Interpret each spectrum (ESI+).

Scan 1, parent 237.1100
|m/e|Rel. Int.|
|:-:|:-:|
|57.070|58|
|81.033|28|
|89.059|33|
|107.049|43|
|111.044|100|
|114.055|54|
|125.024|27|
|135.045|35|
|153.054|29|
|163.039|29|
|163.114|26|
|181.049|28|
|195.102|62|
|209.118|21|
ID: Precursor loses CO to 209.118, C2H2O to 195.102, C4H8 to 181.049. Low-mass fragments fit 114.055 C5H8NO2+, 111.044 C6H7O2+, 89.059 C4H9O2+, 57.070 C4H9+. Possible markers: 89.059 (polyethylene glycol unit). No formula scored well. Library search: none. Retention 581 s.

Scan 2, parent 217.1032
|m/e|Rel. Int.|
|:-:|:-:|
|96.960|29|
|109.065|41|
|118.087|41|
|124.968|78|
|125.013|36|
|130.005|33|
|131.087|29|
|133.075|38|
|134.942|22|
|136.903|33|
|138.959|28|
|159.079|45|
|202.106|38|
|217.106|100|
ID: No formula scored well. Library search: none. Retention 581 s.

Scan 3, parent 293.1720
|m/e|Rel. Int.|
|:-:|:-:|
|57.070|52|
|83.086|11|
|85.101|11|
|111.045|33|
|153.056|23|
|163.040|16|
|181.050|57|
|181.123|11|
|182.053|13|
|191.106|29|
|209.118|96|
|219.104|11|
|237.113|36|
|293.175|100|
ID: Precursor loses C4H8 to 237.113. Formula candidates: C17H25O4+ 0.89. If right, neutral C17H24O4, [M+H]+. Under C17H25O4+: peaks explained: 237.113 C13H17O4+, 209.118 C12H17O3+, 191.106 C12H15O2+, 181.123 C11H17O2+, 181.050 C9H9O4+, 153.056 C8H9O3+, 111.045 C6H7O2+, 85.101 C6H13+, 83.086 C6H11+, 57.070 C4H9+. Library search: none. Retention 583 s.

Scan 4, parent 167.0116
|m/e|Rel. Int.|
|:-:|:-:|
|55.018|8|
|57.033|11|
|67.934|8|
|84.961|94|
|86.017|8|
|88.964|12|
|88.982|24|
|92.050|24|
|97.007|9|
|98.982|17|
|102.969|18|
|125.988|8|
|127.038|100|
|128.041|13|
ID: Reads as inorganic or metal-containing ion. A better scan would help confirm this. Retention 586 s.

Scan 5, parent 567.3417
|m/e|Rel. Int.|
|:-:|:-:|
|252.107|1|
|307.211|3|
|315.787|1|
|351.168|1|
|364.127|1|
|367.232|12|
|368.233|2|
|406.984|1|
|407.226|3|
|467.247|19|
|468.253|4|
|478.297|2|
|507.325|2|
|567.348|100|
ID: [M+Na]+ of C25H48N6O7; a weak lead is CC(=O)N(O)CCCCCNC(=O)CCC(=O)NCCCCCNC(=O)CCC(=O)N(O)CCCCCN or something close to it. Class: Fatty Acyls. A better scan would help confirm this. Retention 586 s.
Chance of each structure for C25H48N6O7 [M+Na]+: CC(=O)NCCCCCNC(=O)CCC(=O)N(O)CCCCCNC(=O)CCC(=O)N(O)CCCCCN 0.18; CC(=O)N(O)CCCCCNC(=O)CCC(=O)NCCCCCNC(=O)CCC(=O)N(O)CCCCCN 0.10; CC(=O)N(O)CCCCCNC(=O)CCC(=O)N(O)CCCCCNC(=O)CCC(=O)NCCCCCN 0.09; other 0.63
Assigned peaks: 567.348: C25H48N6NaO7+ (precursor); 507.325: C23H44N6NaO5+ loss of C2H4O2; 467.247: C20H36N4NaO7+

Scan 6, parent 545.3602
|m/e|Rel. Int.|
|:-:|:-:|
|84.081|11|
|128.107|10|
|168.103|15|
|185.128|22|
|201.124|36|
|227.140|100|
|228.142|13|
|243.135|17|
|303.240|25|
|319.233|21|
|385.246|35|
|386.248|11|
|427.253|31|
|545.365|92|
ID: [M+H]+ of C25H48N6O7; a weak lead is CC(=O)N(O)CCCCCNC(=O)CCC(=O)NCCCCCNC(=O)CCC(=O)N(O)CCCCCN or something close to it. Retention 588 s.
Chance of each structure for C25H48N6O7 [M+H]+: CC(=O)N(O)CCCCCNC(=O)CCC(=O)N(O)CCCCCNC(=O)CCC(=O)NCCCCCN 0.15; CC(=O)NCCCCCNC(=O)CCC(=O)N(O)CCCCCNC(=O)CCC(=O)N(O)CCCCCN 0.08; CC(=O)N(O)CCCCCNC(=O)CCC(=O)NCCCCCNC(=O)CCC(=O)N(O)CCCCCN 0.05; other 0.72
Assigned peaks: 545.365: C25H49N6O7+ (precursor); 427.253: C20H35N4O6+; 385.246: C18H33N4O5+; 319.233: C14H31N4O4+; 303.240: C14H31N4O3+; 227.140: C11H19N2O3+; 201.124: C9H17N2O3+; 185.128: C9H17N2O2+; 168.103: C9H14NO2+; 128.107: C7H14NO+; 84.081: C5H10N+

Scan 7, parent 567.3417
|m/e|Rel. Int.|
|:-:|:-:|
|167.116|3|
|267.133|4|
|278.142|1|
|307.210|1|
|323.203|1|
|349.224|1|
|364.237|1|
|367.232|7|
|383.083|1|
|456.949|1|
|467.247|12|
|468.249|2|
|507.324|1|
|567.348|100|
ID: [M+Na]+ of C25H48N6O7; a weak lead is CC(=O)N(O)CCCCCNC(=O)CCC(=O)NCCCCCNC(=O)CCC(=O)N(O)CCCCCN or something close to it. Class: Fatty Acyls. Retention 589 s.
Chance of each structure for C25H48N6O7 [M+Na]+: CC(=O)NCCCCCNC(=O)CCC(=O)N(O)CCCCCNC(=O)CCC(=O)N(O)CCCCCN 0.20; CC(=O)N(O)CCCCCNC(=O)CCC(=O)NCCCCCNC(=O)CCC(=O)N(O)CCCCCN 0.11; CC(=O)N(O)CCCCCNC(=O)CCC(=O)N(O)CCCCCNC(=O)CCC(=O)NCCCCCN 0.10; other 0.59
Assigned peaks: 567.348: C25H48N6NaO7+ (precursor); 467.247: C20H36N4NaO7+; 323.203: C11H27N6O5+; 278.142: C18H18N2O+•; 167.116: C7H16N2NaO+

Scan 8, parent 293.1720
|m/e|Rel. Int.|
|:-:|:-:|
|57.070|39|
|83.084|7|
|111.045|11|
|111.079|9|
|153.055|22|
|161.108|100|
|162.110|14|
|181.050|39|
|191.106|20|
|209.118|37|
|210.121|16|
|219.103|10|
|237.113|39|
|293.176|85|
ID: Precursor loses C4H8 to 237.113. Low-mass fragments fit 111.045 C6H7O2+, 57.070 C4H9+. No formula scored well. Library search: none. Retention 589 s.

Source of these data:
Source: Streptomyces sp.
Study design: An endophytic Streptomyces strain from Citrus was cultured in two media and analysed by LC-MS for molecular networking. Culture broth (Meio) and mycelium (Micelio) extracts, some with XAD resin, were compared.
Strain: CBMAI 2043
Medium: GYM
Extract: XAD resin adsorption
Material: culture broth
Title: Endophytic Streptomyces sp. CBMAI 2043
Tags: Streptomyces, endophytic, Citrus
